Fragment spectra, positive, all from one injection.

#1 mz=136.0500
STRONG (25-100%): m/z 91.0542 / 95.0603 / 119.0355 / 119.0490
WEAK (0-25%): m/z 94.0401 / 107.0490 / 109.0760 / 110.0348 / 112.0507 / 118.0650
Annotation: Ion formula probably C6H6N3O+. Another ion of the same compound would help confirm this. tR 16 s.

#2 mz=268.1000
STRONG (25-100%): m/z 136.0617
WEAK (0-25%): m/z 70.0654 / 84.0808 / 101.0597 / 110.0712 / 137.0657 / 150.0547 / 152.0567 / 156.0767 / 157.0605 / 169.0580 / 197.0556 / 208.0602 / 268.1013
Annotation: By mass alone: 110.0712 C5H8N3+. tR 23 s.

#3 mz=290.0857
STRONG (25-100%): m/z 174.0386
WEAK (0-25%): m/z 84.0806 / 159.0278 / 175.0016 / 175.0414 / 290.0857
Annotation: Ion C10H13N5NaO4+, likely [M+Na]+ of C10H13N5O4; structure open. This scan alone may not settle the call. tR 28 s.
Peaks: 290.0857 = C10H13N5NaO4+ precursor; 174.0386 = C5H5N5NaO+; 159.0278 = C5H4N4NaO+
Possible structures for C10H13N5O4 [M+Na]+ (probability): 2'-Deoxyguanosine, N=c1nc(O)c2ncn(C3CC(O)C(CO)O3)c2[nH]1 (30%); Nn1cnc2c(ncn2C2CC(O)C(CO)O2)c1=O (18%); Nc1nc(=O)c2ncn(C3OC(CO)CC3O)c2[nH]1 (3%); not listed (49%)

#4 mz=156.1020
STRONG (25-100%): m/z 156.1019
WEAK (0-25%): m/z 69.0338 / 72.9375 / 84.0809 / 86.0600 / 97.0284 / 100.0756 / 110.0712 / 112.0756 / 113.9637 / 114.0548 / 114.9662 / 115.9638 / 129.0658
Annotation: Ion formula probably C8H14NO2+. tR 31 s.
Peaks: 156.1019 = C8H14NO2+ precursor; 114.0548 = C5H8NO2+ loss of C3H6; 112.0756 = C6H10NO+ loss of C2H4O; 100.0756 = C5H10NO+ loss of C3H4O; 97.0284 = C5H5O2+ loss of C3H9N; 86.0600 = C4H8NO+ loss of C4H6O; 84.0809 = C5H10N+ loss of C3H4O2; 69.0338 = C4H5O+ loss of C4H9NO

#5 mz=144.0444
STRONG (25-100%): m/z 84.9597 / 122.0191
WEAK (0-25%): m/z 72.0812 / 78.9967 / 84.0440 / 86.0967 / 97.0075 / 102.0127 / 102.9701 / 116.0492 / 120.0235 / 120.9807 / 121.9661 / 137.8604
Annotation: Ion formula probably C9H6NO+. Another ion of the same compound would help confirm this. Much of the strong signal is not assigned to this ion. tR 141 s.

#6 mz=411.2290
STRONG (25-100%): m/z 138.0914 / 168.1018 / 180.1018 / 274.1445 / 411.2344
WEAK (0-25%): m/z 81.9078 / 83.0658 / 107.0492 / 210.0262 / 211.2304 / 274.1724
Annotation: Ion C24H31N2O4+, likely [M+H]+ of C24H30N2O4; structure open. tR 188 s.
Peaks: 274.1445 = C16H20NO3+; 180.1018 = C10H14NO2+; 168.1018 = C9H14NO2+; 138.0914 = C8H12NO+; 107.0492 = C7H7O+

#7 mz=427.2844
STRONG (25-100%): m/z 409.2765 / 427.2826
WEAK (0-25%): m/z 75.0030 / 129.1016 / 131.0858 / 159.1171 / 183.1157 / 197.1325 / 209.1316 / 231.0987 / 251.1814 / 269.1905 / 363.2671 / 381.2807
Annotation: By mass alone: 159.1171 C12H15+, 131.0858 C10H11+. tR 209 s.

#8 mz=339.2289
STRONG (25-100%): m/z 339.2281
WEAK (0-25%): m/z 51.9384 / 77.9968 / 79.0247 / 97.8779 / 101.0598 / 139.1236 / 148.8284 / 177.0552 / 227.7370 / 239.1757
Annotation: By mass alone: 139.1236 C8H15N2+, 101.0598 C5H9O2+. Candidate ion formulas, none certain: C18H31N2O4+ (score 0.18, explains 62%). tR 210 s.

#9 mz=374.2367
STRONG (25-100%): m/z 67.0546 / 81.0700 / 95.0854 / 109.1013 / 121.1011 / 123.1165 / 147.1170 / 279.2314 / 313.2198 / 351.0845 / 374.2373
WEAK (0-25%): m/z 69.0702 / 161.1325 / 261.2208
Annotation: By mass alone: 161.1325 C12H17+, 147.1170 C11H15+, 123.1165 C9H15+, 121.1011 C9H13+, 109.1013 C8H13+, 95.0854 C7H11+, 81.0700 C6H9+, 69.0702 C5H9+, 67.0546 C5H7+. Candidate ion formulas, none certain: C19H36NO4S+ (score 0.43, explains 94%). tR 238 s.

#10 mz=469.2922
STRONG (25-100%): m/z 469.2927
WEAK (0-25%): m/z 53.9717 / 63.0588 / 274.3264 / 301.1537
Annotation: Ion formula probably C27H42NaO5+. Another ion of the same compound would help confirm this. tR 255 s.

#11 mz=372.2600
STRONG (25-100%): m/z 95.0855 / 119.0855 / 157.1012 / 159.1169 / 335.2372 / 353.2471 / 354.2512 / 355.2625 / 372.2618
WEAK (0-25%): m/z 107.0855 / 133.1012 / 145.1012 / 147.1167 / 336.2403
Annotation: Ion formula C24H35O3+; adduct and structure open. The selected precursor is its M+1 isotope peak. tR 258 s.

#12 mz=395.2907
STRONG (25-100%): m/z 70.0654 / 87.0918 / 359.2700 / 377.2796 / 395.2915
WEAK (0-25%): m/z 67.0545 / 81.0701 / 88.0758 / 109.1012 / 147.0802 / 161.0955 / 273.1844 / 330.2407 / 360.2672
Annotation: Ion C22H39N2O4+, likely [M+H]+ of C22H38N2O4; structure open. tR 270 s.
Peaks: 395.2915 = C22H39N2O4+ precursor; 377.2796 = C22H37N2O3+ loss of H2O; 359.2700 = C22H35N2O2+ loss of 2 H2O; 161.0955 = C11H13O+; 147.0802 = C10H11O+; 109.1012 = C8H13+; 88.0758 = C4H10NO+; 87.0918 = C4H11N2+; 81.0701 = C6H9+; 70.0654 = C4H8N+; 67.0545 = C5H7+

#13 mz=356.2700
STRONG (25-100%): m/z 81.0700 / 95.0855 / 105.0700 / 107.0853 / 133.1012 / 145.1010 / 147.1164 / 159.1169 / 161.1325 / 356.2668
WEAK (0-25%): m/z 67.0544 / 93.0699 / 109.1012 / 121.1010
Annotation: By mass alone: 161.1325 C12H17+, 159.1169 C12H15+, 147.1164 C11H15+, 145.1010 C11H13+, 133.1012 C10H13+, 121.1010 C9H13+, 109.1012 C8H13+, 107.0853 C8H11+, 105.0700 C8H9+, 95.0855 C7H11+, 93.0699 C7H9+, 81.0700 C6H9+, 67.0544 C5H7+. Candidate ion formulas, none certain: C22H34N3O+ (score 0.30, explains 100%). tR 295 s.

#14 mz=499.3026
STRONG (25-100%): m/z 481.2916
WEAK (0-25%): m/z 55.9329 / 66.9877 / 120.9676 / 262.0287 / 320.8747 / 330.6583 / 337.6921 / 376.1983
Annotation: Neutral losses: H2O to 481.2916. tR 299 s.

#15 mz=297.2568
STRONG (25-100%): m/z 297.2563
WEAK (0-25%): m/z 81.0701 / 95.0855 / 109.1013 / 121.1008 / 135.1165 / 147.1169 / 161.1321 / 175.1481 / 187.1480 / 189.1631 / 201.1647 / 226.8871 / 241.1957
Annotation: Ion formula probably C22H33+. tR 310 s.
Peaks: 297.2563 = C22H33+ precursor; 241.1957 = C18H25+ loss of C4H8; 201.1647 = C15H21+ loss of C7H12; 189.1631 = C14H21+; 187.1480 = C14H19+; 175.1481 = C13H19+; 161.1321 = C12H17+; 147.1169 = C11H15+; 135.1165 = C10H15+; 121.1008 = C9H13+; 109.1013 = C8H13+; 95.0855 = C7H11+; 81.0701 = C6H9+
Possible structures for C22H32 [M+H]+ (probability): CCC12C=C1CC1C3CCC4=CCCCC4(C)C3CCC12C (12%); C=C(C)C1CCC2C3CC=C4C=CCCC4(C)C3CCC12C (5%); C=CCC1CCC2C3CCC4=CCC=CC4(C)C3CCC12C (3%); not listed (80%)

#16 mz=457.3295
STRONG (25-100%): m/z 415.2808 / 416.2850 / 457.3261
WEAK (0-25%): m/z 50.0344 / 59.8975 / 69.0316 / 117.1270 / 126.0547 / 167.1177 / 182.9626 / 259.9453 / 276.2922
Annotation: Ion C27H46NaO4+, likely [M+Na]+ of C27H46O4; structure open. This scan alone may not settle the call. tR 343 s.
Peaks: 457.3261 = C27H46NaO4+ precursor; 415.2808 = C24H40NaO4+ loss of C3H6; 117.1270 = C7H17O+; 69.0316 = C2H6NaO+

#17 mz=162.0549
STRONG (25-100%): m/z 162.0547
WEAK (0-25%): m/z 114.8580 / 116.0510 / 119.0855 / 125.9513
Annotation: Ion formula C9H8NO2+; adduct and structure open. tR 378 s.

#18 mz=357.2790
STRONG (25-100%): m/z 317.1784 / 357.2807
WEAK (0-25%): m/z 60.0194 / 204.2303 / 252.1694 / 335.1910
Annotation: Ion formula C24H37O2+; adduct and structure open. This scan alone may not settle the call. Much of the strong signal is not assigned to this ion. tR 447 s.

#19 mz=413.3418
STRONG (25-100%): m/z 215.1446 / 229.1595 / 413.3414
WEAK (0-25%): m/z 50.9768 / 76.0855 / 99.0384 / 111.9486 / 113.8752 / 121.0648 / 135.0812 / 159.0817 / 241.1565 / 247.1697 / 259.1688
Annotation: Ion formula probably C28H45O2+. This scan alone may not settle the call. tR 464 s.

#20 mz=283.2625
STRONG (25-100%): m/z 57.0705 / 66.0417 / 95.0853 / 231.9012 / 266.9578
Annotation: Ion formula C18H35O2+; adduct and structure open. tR 500 s.

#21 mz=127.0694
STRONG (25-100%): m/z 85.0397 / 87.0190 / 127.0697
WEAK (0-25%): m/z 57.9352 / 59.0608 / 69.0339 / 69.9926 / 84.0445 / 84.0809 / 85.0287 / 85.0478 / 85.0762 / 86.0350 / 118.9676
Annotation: Ion formula C5H8N3O+; adduct and structure open. Class: Diazines. The selected precursor is its M+1 isotope peak. tR 704 s.

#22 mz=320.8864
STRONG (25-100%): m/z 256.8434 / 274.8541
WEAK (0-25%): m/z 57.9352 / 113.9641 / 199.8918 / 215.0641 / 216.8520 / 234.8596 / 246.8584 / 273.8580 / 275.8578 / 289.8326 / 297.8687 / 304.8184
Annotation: Likely inorganic or metal-containing ion. tR 714 s.

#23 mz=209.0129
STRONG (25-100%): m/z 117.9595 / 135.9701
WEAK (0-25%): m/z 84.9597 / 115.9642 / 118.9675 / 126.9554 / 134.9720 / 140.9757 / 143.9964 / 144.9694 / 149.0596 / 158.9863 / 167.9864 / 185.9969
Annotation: Likely inorganic or metal-containing ion. tR 715 s.

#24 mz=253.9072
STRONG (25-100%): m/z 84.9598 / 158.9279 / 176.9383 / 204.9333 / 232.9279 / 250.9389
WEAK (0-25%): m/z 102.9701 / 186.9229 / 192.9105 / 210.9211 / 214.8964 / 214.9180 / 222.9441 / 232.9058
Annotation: Likely inorganic or metal-containing ion. tR 719 s.

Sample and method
Organism: Rattus
Acquired on: Q Exactive
Preparation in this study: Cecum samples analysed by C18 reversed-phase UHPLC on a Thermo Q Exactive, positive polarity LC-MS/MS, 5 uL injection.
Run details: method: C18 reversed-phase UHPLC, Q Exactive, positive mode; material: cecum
Dataset: SEED - Rat Cecum
Repository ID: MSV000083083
